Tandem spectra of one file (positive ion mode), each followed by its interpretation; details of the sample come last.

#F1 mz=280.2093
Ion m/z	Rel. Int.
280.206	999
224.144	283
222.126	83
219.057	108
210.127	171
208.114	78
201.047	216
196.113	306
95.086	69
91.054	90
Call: Ion formula probably C20H26N+. Retention time: 28.9 min.
Peaks:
  91.054: C7H7+
  95.086: C7H11+
  196.113: C14H14N+ loss of C6H12
  224.144: C16H18N+ loss of C4H8
  280.206: C20H26N+ precursor

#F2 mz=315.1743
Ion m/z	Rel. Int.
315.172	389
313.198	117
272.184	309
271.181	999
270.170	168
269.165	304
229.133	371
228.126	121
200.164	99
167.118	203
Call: Ion formula probably C18H23N2O3+. Retention time: 28.8 min.
Peaks:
  167.118: C9H15N2O+
  228.126: C14H16N2O+•
  229.133: C14H17N2O+ loss of C4H6O2
  269.165: C17H21N2O+ loss of CH2O2
  271.181: C17H23N2O+ loss of CO2
  315.172: C18H23N2O3+ precursor

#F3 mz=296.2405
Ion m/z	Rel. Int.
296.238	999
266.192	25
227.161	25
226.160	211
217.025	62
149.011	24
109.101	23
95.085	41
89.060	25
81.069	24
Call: Ion formula probably C21H30N+. Retention time: 28.9 min.
Peaks:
  81.069: C6H9+
  95.085: C7H11+
  109.101: C8H13+
  226.160: C16H20N+ loss of C5H10
  296.238: C21H30N+ precursor

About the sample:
Mass spectrometer: maXis
Study design: Paired omics dataset of Pseudomonas, Streptomyces and Nocardia strains grown in different media, with medium controls and blanks. Metabolites were profiled by LC-MS for molecular networking.
Preparation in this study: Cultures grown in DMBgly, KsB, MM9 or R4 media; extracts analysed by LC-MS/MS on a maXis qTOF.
Sample metadata: run type: medium control; medium: MM9
Study: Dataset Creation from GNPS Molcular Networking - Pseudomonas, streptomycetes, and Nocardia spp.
